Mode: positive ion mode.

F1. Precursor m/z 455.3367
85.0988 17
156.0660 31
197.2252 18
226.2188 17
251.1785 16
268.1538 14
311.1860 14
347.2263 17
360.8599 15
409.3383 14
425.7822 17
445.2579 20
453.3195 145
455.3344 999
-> Ion formula probably C24H48NaO6+. This ion alone may not settle the call. Observed at 7.1 min.

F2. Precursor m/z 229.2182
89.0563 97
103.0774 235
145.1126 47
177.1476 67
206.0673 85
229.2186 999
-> Ion formula probably C14H29O2+. Observed at 7.0 min.

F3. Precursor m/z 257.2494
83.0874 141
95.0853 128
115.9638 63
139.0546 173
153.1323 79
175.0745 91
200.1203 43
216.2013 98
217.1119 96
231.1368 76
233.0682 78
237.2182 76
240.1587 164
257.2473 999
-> Ion formula C16H33O2+; adduct and structure open. A better scan would help confirm this. Observed at 7.6 min.

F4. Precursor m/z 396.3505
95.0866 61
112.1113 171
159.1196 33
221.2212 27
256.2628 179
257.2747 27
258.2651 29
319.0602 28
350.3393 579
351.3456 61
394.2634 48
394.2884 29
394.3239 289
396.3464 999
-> Ion formula probably C24H46NO3+. A better scan would help confirm this. Observed at 7.2 min.

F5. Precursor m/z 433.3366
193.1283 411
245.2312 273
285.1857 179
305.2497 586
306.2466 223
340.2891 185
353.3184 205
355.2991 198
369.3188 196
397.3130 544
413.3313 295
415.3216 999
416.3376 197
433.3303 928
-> Precursor loses 2 H2O to 397.3130, CH2O2 + H2O to 369.3188. Ion formula probably C27H45O4+. A better scan would help confirm this. Observed at 7.0 min.

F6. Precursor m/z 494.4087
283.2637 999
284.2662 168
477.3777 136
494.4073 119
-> Ion formula C26H56NO7+; adduct and structure open. Much of the strong signal is not assigned to this ion. Observed at 7.6 min.

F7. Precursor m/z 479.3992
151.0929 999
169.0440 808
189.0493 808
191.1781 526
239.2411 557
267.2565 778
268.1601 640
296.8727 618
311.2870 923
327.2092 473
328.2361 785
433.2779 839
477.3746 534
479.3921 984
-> Ion formula probably C26H55O7+. A better scan would help confirm this. Much of the strong signal is not assigned to this ion. Observed at 7.4 min.

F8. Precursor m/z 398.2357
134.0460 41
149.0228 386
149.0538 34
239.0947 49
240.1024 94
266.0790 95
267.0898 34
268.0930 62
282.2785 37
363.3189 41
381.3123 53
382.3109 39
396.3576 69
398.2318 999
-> Assigned ions: 240.1024 C15H14NO2+, 149.0228 C8H5O3+, 134.0460 C4H8NO4+. [M+H]+ of C24H31NO4; best candidate, uncertain: Diethylamino hydroxybenzoyl hexyl benzoate, CCCCCCOC(=O)c1ccccc1C(=O)c1ccc(N(CC)CC)cc1O. Class: Benzene and substituted derivatives. Observed at 7.1 min.
Candidates for C24H31NO4 [M+H]+, with the chance of each: 0.58 Diethylamino hydroxybenzoyl hexyl benzoate, CCCCCCOC(=O)c1ccccc1C(=O)c1ccc(N(CC)CC)cc1O; 0.03 hexyl 2-[3-(diethylamino)-2-hydroxybenzoyl]benzoate, CCCCCCOC(=O)c1ccccc1C(=O)c1cccc(N(CC)CC)c1O; 0.39 something else

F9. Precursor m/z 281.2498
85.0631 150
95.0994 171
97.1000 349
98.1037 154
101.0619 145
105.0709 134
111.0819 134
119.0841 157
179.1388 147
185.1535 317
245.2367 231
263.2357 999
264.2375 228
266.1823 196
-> Fragment formulas: 263.2357 C18H31O+, 185.1535 C11H21O2+, 97.1000 C7H13+. Ion formula probably C18H33O2+. Observed at 7.3 min.

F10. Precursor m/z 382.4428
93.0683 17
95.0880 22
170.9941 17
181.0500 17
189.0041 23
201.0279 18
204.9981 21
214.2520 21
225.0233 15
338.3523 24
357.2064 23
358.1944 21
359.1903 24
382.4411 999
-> Ion formula probably C26H56N+. A better scan would help confirm this. Observed at 7.7 min.

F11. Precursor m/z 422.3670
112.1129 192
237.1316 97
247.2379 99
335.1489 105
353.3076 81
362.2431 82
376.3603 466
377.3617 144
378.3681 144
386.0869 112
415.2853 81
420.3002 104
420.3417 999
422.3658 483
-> Precursor loses CH2O2 to 376.3603. Low-mass fragments fit 112.1129 C7H14N+. Observed at 7.4 min.

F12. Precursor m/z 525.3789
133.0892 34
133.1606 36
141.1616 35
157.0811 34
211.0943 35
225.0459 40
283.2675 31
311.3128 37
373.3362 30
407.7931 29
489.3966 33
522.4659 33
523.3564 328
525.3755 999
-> Ion formula C28H54NaO7+; adduct and structure open. A better scan would help confirm this. Observed at 7.8 min.

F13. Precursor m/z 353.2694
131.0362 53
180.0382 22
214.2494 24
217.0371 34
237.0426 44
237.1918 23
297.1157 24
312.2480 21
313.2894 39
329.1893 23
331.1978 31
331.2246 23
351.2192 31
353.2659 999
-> Ion formula C19H38NaO4+; adduct and structure open. This ion alone may not settle the call. Observed at 7.2 min.

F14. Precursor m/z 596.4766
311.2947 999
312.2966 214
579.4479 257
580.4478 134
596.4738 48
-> Precursor loses NH3 to 579.4479. Peaks explained: 580.4478 C30H62NO9+, 579.4479 C31H63O9+, 311.2947 C20H39O2+. Ion formula probably C31H66NO9+. Observed at 7.8 min.
Candidates for C31H62O9 [M+NH4]+, with the chance of each: 0.10 CCCCCCCCCCCCCCCCCC(=O)OCCOCC(COCCOCCOCCO)OCCO (in silico); 0.03 CCCCCCCCCCCCCCCCCC(=O)OCCOCC(O)COCCOCCOCCOCCO (in silico); 0.87 something else

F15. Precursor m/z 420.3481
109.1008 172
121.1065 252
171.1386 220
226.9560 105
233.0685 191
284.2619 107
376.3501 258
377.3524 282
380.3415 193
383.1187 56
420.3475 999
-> Ion formula probably C24H47NNaO3+. This ion alone may not settle the call. Observed at 7.4 min.

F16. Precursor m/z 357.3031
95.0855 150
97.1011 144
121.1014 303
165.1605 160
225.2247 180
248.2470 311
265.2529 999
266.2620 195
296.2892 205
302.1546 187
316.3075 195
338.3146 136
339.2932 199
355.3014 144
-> Precursor loses H2O to 339.2932. Assigned ions: 339.2932 C21H39O3+, 265.2529 C18H33O+, 121.1014 C9H13+. Ion formula probably C21H41O4+. Observed at 7.4 min.

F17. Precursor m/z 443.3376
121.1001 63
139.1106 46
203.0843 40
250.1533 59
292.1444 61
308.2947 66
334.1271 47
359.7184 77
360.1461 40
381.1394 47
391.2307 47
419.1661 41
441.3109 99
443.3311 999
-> Ion formula probably C23H48NaO6+. This ion alone may not settle the call. Observed at 6.9 min.

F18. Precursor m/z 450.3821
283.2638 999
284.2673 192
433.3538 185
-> Precursor loses NH3 to 433.3538. Ion formula C24H52NO6+; adduct and structure open. Much of the strong signal is not assigned to this ion. Observed at 7.6 min.

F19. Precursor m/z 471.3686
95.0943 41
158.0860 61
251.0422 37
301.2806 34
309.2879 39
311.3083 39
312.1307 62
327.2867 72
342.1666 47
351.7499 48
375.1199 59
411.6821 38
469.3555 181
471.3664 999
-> Ion formula probably C27H51O6+. Observed at 7.6 min.

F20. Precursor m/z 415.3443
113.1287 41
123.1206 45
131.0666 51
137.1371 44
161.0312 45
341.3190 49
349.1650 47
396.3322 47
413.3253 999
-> Ion formula probably C24H47O5+. This ion alone may not settle the call. Observed at 7.3 min.

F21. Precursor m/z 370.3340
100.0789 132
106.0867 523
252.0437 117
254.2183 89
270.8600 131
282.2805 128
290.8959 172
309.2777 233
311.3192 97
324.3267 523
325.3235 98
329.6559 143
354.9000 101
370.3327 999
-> Precursor loses CH2O2 to 324.3267. Peaks explained: 324.3267 C21H42NO+, 106.0867 C4H12NO2+. Ion formula probably C22H44NO3+. Observed at 6.8 min.

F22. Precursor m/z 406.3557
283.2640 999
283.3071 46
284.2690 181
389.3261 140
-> Precursor loses NH3 to 389.3261. Ion formula C22H48NO5+; adduct and structure open. Much of the strong signal is not assigned to this ion. Observed at 7.7 min.

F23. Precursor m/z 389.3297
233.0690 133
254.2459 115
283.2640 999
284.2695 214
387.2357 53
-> Likely 2-[2-(2-hydroxyethoxy)ethoxy]ethyl hexadecanoate, CCCCCCCCCCCCCCCC(=O)OCCOCCOCCO or a close isomer (C22H44O5, [M+H]+). Class: Fatty Acyls. Observed at 7.7 min.
Candidates for C22H44O5 [M+H]+, with the chance of each: 0.76 2-[2-(2-hydroxyethoxy)ethoxy]ethyl hexadecanoate, CCCCCCCCCCCCCCCC(=O)OCCOCCOCCO; 0.24 something else

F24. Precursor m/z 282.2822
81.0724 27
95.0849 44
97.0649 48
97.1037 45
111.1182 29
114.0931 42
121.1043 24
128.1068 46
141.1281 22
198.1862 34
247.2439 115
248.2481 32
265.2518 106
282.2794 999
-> Precursor loses H2O + NH3 to 247.2439. Fragments: 265.2518 C18H33O+, 247.2439 C18H31+. A weak lead: FA 18:1 amide, C18H35NO, [M+H]+. Observed at 7.2 min.

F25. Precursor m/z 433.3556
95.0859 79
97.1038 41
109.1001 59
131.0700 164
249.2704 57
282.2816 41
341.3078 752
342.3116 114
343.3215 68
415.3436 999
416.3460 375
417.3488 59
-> Precursor loses H2O to 415.3436. Peaks explained: 415.3436 C24H47O5+, 343.3215 C21H43O3+, 341.3078 C21H41O3+, 131.0700 C6H11O3+, 109.1001 C8H13+, 95.0859 C7H11+. [M+H]+ of C24H48O6; a weak lead is 3-(2,3-Dihydroxypropoxy)-2-hydroxypropyl stearate, CCCCCCCCCCCCCCCCCC(=O)OCC(O)COCC(O)CO or something close to it. Class: Glycerolipids. Observed at 7.3 min.
Candidates for C24H48O6 [M+H]+, with the chance of each: 0.34 3-(2,3-Dihydroxypropoxy)-2-hydroxypropyl stearate, CCCCCCCCCCCCCCCCCC(=O)OCC(O)COCC(O)CO; 0.11 CC(C)CCCCCCCCCCCCCCC(=O)OCC(O)COCC(O)CO; 0.03 [2-(2,3-dihydroxypropoxy)-3-hydroxypropyl] octadecanoate, CCCCCCCCCCCCCCCCCC(=O)OCC(CO)OCC(O)CO; 0.52 something else

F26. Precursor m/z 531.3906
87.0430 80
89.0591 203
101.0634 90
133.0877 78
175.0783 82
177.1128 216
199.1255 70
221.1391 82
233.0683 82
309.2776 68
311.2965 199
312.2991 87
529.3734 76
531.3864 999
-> Ion formula probably C27H56NaO8+. This ion alone may not settle the call. Observed at 7.0 min.

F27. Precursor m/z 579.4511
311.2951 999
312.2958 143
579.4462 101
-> Ion formula probably C31H63O9+. Observed at 7.8 min.
Candidates for C31H62O9 [M+H]+, with the chance of each: 0.10 CCCCCCCCCCCCCCCCCC(=O)OCCOCC(COCCOCCOCCO)OCCO (in silico); 0.90 something else

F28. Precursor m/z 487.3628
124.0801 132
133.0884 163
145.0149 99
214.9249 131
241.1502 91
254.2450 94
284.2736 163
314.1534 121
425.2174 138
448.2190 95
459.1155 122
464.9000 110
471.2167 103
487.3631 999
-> Ion formula C25H52NaO7+; adduct and structure open. This ion alone may not settle the call. Observed at 6.9 min.

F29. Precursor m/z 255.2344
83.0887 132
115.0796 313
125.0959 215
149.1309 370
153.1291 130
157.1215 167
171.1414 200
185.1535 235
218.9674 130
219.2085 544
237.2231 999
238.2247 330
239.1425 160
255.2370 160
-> Precursor loses H2O to 237.2231. Fragments: 237.2231 C16H29O+, 219.2085 C16H27+, 185.1535 C11H21O2+, 125.0959 C8H13O+. Ion formula probably C16H31O2+. Observed at 7.2 min.

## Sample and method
Sample origin: Homo sapiens
MS platform: maXis
Extract: ethanol-water 1:1
Material: facial skin swab
Clinical group: healthy
Method: C18 reverse phase, ESI positive, maXis
Study: Shiseido skin samples
Repository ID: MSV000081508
